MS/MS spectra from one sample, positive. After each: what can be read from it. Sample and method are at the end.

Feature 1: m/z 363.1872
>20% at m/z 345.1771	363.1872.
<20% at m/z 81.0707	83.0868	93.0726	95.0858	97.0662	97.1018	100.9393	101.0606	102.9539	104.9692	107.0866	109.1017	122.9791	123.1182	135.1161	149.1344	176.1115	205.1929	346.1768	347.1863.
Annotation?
Precursor loses H2O to 345.1771. By mass alone: 109.1017 C8H13+, 97.1018 C7H13+, 95.0858 C7H11+. Retention time: 314 s.

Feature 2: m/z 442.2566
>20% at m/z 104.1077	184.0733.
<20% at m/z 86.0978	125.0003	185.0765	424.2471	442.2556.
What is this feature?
A weak lead: LPC 11:0;O, C19H40NO8P, [M+H]+. Retention time: 267 s.
Peak assignments: 442.2556 precursor; 184.0733 C5H15NO4P+; 125.0003 C2H6O4P+; 104.1077 C5H14NO+

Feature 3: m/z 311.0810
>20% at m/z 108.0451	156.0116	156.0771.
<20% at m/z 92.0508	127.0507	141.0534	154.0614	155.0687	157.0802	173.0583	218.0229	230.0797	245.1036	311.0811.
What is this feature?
Likely Sulfadimethoxine, COc1cc(NS(=O)(=O)c2ccc(N)cc2)nc(OC)n1 (C12H14N4O4S, [M+H]+). Class: Benzene and substituted derivatives. Retention time: 290 s.
Peak assignments: 311.0811 precursor; 245.1036 C12H13N4O2+ (H2O2S lost); 218.0229 C6H8N3O4S+ (*S(=O)(=O)Nc1cc(OC)nc(OC)n1); 156.0771 C6H10N3O2+ (*Nc1cc(OC)nc(OC)n1); 156.0116 C6H6NO2S+ (*S(=O)(=O)c1ccc(N)cc1); 154.0614 C6H8N3O2+ (*Nc1cc(OC)nc(OC)n1); 108.0451 C6H6NO+
Possible structures for C12H14N4O4S [M+H]+ (probability): Sulfadimethoxine, COc1cc(NS(=O)(=O)c2ccc(N)cc2)nc(OC)n1 (79%); sulphamoprine, COc1cc(OC)nc(NS(=O)(=O)c2ccc(N)cc2)n1 (9%); Sulfadoxine, COc1ncnc(NS(=O)(=O)c2ccc(N)cc2)c1OC (5%); none of these (7%)

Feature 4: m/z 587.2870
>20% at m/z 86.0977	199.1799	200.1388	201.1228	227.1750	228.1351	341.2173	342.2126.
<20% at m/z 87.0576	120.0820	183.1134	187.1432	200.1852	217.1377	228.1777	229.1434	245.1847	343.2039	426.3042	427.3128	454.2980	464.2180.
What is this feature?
Ion C33H39N4O6+, likely [M+H]+ of C33H38N4O6; structure open. A better scan would help confirm this. Retention time: 272 s.
Peak assignments: 464.2180 C26H30N3O5+; 454.2980 C31H38N2O+•; 427.3128 C30H39N2+; 426.3042 C30H38N2+•; 229.1434 C12H21O4+; 228.1351 C10H18N3O3+; 227.1750 C12H23N2O2+; 201.1228 C9H17N2O3+; 200.1388 C9H18N3O2+; 199.1799 C11H23N2O+; 183.1134 C9H15N2O2+; 120.0820 C8H10N+
Possible structures for C33H38N4O6 [M+H]+ (probability): C=CC1=C(C)C(Cc2[nH]c(C=C3N=C(CC4NC(=O)C(C)=C4C=C)C(C)=C3CCC(=O)O)c(CCC(=O)O)c2C)NC1=O (in silico) (11%); none of these (89%)

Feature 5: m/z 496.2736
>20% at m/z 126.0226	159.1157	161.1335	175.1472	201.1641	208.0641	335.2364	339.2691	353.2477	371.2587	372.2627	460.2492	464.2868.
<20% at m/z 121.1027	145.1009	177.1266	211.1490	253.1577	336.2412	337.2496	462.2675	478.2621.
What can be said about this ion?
Best ion formula, uncertain: C26H42NO6S+. Class: Steroids and steroid derivatives. Retention time: 298 s.
Peak assignments: 478.2621 C26H40NO5S+ (H2O lost); 371.2587 C24H35O3+; 353.2477 C24H33O2+; 339.2691 C24H35O+; 211.1490 C16H19+; 208.0641 C7H14NO4S+; 201.1641 C15H21+; 161.1335 C12H17+; 145.1009 C11H13+; 126.0226 C2H8NO3S+

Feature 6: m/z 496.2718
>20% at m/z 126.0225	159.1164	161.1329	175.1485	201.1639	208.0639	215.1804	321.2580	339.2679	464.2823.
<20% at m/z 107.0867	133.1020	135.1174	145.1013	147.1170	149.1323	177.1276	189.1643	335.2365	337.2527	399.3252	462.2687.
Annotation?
The ion is C26H42NO6S+. Class: Steroids and steroid derivatives. Retention time: 300 s.
Peak assignments: 339.2679 C24H35O+; 337.2527 C24H33O+; 335.2365 C24H31O+; 321.2580 C24H33+; 215.1804 C16H23+; 208.0639 C7H14NO4S+; 201.1639 C15H21+; 189.1643 C14H21+; 177.1276 C12H17O+; 175.1485 C13H19+; 161.1329 C12H17+; 159.1164 C12H15+; 149.1323 C11H17+; 147.1170 C11H15+; 145.1013 C11H13+; 135.1174 C10H15+; 133.1020 C10H13+; 126.0225 C2H8NO3S+; 107.0867 C8H11+
Possible structures for C26H41NO6S [M+H]+ (probability): CC(=CCC(=O)NCCS(=O)(=O)O)C1CCC2C3C(O)CC4CC(=O)CCC4(C)C3CCC12C (11%); CC(CCC(=O)NCCS(=O)(=O)O)C1CCC2C3CCC4CC(=O)CCC4(C)C3=CC(O)C12C (in silico) (3%); none of these (86%)

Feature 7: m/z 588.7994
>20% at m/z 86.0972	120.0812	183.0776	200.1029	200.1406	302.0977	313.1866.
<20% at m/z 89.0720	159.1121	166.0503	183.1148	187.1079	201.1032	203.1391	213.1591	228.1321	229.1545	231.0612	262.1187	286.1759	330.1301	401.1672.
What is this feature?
By mass alone: 120.0812 C8H10N+, 86.0972 C5H12N+. Possible markers: 120.0812 (phenylalanine immonium), 86.0972 (leucine or isoleucine immonium). Retention time: 262 s.

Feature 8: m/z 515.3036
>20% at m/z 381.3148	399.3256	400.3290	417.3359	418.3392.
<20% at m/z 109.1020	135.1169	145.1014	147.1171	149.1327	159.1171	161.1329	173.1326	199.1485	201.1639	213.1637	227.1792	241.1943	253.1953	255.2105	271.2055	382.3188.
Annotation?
Ion C27H47O7S+, likely [M+H]+ of C27H46O7S; structure open. Retention time: 345 s.

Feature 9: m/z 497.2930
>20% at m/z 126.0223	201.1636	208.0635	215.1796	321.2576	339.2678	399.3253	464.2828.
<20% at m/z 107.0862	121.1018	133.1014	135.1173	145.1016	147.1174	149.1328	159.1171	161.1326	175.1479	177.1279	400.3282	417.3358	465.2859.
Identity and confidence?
The ion is C27H45O6S+. A better scan would help confirm this. Retention time: 331 s.
Peak assignments: 417.3358 C27H45O3+ (SO3 lost); 399.3253 C27H43O2+ (H2O4S lost); 339.2678 C24H35O+; 321.2576 C24H33+; 215.1796 C16H23+; 201.1636 C15H21+; 177.1279 C12H17O+; 175.1479 C13H19+; 161.1326 C12H17+; 159.1171 C12H15+; 149.1328 C11H17+; 147.1174 C11H15+; 145.1016 C11H13+; 135.1173 C10H15+; 133.1014 C10H13+; 121.1018 C9H13+; 107.0862 C8H11+

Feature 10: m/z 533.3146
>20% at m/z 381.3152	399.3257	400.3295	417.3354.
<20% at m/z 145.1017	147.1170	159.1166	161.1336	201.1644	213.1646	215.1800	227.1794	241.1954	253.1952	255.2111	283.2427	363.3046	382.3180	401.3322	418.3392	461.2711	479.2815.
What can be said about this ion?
The ion is C27H49O8S+. Retention time: 336 s.

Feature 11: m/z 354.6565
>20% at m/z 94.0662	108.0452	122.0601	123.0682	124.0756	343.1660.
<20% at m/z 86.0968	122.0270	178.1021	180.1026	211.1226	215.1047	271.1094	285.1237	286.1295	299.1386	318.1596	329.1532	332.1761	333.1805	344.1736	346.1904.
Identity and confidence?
By mass alone: 124.0756 C7H10NO+, 122.0601 C7H8NO+, 108.0452 C6H6NO+, 86.0968 C5H12N+. Retention time: 258 s.

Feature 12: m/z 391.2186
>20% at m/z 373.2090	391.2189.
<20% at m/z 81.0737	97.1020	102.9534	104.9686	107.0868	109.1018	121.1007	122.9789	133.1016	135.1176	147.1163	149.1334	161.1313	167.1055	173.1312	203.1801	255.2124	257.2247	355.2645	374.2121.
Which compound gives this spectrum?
Precursor loses H2O to 373.2090. By mass alone: 135.1176 C10H15+, 133.1016 C10H13+, 109.1018 C8H13+. Retention time: 339 s.

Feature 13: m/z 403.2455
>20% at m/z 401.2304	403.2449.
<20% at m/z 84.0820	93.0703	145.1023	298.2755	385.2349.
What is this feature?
Ion C22H36NaO5+, likely [M+Na]+ of C22H36O5; structure open. Retention time: 337 s.

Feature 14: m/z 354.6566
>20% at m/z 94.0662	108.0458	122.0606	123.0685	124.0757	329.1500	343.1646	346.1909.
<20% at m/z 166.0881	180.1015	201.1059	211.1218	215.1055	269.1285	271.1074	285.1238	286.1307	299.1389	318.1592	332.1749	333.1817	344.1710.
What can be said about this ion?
By mass alone: 124.0757 C7H10NO+, 122.0606 C7H8NO+. Retention time: 270 s.

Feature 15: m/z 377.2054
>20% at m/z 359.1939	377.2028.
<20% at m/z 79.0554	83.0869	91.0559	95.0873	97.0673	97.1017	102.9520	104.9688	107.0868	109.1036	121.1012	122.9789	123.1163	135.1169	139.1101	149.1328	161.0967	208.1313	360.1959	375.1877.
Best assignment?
By mass alone: 149.1328 C11H17+, 135.1169 C10H15+, 121.1012 C9H13+, 97.1017 C7H13+. Retention time: 326 s.

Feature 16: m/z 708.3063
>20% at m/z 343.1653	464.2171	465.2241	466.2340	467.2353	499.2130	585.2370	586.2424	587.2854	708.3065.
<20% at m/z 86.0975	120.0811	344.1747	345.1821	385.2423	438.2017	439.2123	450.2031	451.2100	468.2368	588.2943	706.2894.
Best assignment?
By mass alone: 120.0811 C8H10N+. Retention time: 271 s.

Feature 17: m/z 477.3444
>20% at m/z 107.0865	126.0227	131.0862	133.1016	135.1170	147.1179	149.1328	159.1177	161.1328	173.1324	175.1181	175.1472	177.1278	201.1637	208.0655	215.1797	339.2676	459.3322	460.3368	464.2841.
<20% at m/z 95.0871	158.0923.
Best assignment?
Best ion formula, uncertain: C26H45N4O4+. A better scan would help confirm this. Retention time: 327 s.
Peak assignments: 339.2676 C22H33N3+•; 215.1797 C16H23+; 201.1637 C15H21+; 177.1278 C12H17O+; 173.1324 C13H17+; 161.1328 C12H17+; 159.1177 C12H15+; 158.0923 C6H12N3O2+; 149.1328 C11H17+; 147.1179 C11H15+; 135.1170 C10H15+; 133.1016 C10H13+; 131.0862 C10H11+; 107.0865 C8H11+

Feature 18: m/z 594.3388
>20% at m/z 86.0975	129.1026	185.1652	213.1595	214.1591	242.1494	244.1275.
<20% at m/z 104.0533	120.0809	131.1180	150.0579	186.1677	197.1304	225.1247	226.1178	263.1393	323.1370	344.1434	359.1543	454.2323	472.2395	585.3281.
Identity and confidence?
By mass alone: 131.1180 C6H15N2O+, 129.1026 C6H13N2O+, 120.0809 C8H10N+. Retention time: 267 s.

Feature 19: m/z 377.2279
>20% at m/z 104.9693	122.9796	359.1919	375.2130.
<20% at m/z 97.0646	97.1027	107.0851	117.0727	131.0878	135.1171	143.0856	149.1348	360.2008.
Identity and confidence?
By mass alone: 143.0856 C11H11+, 135.1171 C10H15+, 97.0646 C6H9O+. Retention time: 333 s.

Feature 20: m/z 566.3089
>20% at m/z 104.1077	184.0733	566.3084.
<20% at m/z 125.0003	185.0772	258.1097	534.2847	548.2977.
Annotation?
Best ion formula, uncertain: C26H49NO10P+. Retention time: 313 s.
Peak assignments: 566.3084 precursor; 548.2977 C26H47NO9P+ (H2O lost); 534.2847 C25H45NO9P+ (CH4O lost); 184.0733 C5H15NO4P+; 104.1077 C5H14NO+

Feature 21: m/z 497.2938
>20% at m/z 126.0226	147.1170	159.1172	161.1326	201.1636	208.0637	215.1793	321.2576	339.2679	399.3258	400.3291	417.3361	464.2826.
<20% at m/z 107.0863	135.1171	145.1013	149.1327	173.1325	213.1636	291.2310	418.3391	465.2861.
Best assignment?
The ion is C27H45O6S+. Retention time: 332 s.
Peak assignments: 417.3361 C27H45O3+ (SO3 lost); 399.3258 C27H43O2+ (H2O4S lost); 339.2679 C24H35O+; 321.2576 C24H33+; 215.1793 C16H23+; 213.1636 C16H21+; 201.1636 C15H21+; 173.1325 C13H17+; 161.1326 C12H17+; 159.1172 C12H15+; 149.1327 C11H17+; 147.1170 C11H15+; 145.1013 C11H13+; 135.1171 C10H15+; 107.0863 C8H11+

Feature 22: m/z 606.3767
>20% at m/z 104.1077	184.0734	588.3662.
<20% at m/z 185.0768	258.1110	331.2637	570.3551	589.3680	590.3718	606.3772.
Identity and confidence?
Precursor loses H2O to 588.3662. By mass alone: 104.1077 C5H14NO+. Possible markers: 104.1077 (choline). Tentative formulas, best first: C35H53NNaO6+, score 0.38. Retention time: 318 s.

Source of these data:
Organism: Kyphosus sandwicensis
Mass spectrometer: maXis
Preparation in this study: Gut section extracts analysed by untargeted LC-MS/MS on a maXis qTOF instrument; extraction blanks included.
This injection: treatment: mixed Sargassum and Gracilaria diet; material: gut (foregut or midgut); setting: farmed
Data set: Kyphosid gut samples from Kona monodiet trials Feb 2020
